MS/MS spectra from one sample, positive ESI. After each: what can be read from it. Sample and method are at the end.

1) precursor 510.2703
[141.018 57.0] = C6H5O4+
[147.115 16.0] = C11H15+
[279.229 16.9] = C18H31O2+
[281.226 29.3] = C21H29+
[299.200 34.8] = C20H27O2+
[299.237 100.0] = C21H31O+
[300.240 18.8]
[317.246 19.1] = C21H33O2+
[335.221 20.0] = C20H31O4+
[337.234 16.5] = C20H33O4+
Annotation?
Best ion formula, uncertain: C26H40NO9+. A better scan would help confirm this. Eluted at 4.9 min.

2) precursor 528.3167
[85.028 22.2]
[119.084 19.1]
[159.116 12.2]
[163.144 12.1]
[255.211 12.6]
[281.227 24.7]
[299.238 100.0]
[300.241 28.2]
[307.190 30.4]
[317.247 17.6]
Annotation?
Composition C27H46NO9+; not identified further. A better scan would help confirm this. Eluted at 4.9 min.

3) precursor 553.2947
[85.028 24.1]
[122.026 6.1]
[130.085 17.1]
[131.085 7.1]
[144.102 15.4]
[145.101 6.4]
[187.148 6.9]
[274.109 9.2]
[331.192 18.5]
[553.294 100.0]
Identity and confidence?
By mass alone: 145.101 C11H13+, 144.102 C7H14NO2+, 85.028 C4H5O2+. Formula: undetermined. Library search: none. Eluted at 4.9 min.

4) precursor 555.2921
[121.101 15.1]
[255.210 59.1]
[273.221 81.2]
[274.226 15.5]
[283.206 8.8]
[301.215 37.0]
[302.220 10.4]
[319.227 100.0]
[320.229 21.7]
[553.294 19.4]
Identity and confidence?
By mass alone: 121.101 C9H13+. Formula: undetermined. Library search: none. Eluted at 5.0 min.

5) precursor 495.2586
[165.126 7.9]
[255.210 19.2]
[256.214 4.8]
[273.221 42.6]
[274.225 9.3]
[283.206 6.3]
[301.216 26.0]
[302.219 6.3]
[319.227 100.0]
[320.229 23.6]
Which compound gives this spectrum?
Best ion formula, uncertain: C26H39O9+. Another ion of the same compound would help confirm this. Eluted at 5.0 min.

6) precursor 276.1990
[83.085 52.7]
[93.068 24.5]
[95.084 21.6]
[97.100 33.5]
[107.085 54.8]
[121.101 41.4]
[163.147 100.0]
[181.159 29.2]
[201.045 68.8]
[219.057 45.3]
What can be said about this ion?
By mass alone: 97.100 C7H13+, 83.085 C6H11+. Formula: undetermined. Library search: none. Eluted at 5.0 min.

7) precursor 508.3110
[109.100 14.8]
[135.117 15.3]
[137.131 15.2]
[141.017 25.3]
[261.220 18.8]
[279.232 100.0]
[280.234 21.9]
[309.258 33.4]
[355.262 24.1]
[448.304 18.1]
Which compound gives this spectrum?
Composition C24H46NO10+; not identified further. A better scan would help confirm this. Eluted at 5.0 min.

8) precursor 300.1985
[79.054 27.9] = C6H7+
[91.053 32.8] = C7H7+
[93.070 81.2] = C7H9+
[95.084 20.2]
[107.085 77.4] = C8H11+
[121.064 20.8] = C8H9O+
[121.100 54.7] = C9H13+
[135.080 18.5] = C9H11O+
[161.131 21.3] = C12H17+
[163.147 100.0] = C12H19+
What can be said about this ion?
Best ion formula, uncertain: C16H30NO2S+. Eluted at 5.1 min.

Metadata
Species: Homo sapiens
Mass spectrometer: maXis
Run details: treatment: flash freeze; material: urine
Title: Urine Storage Study 5.16.22
Keywords: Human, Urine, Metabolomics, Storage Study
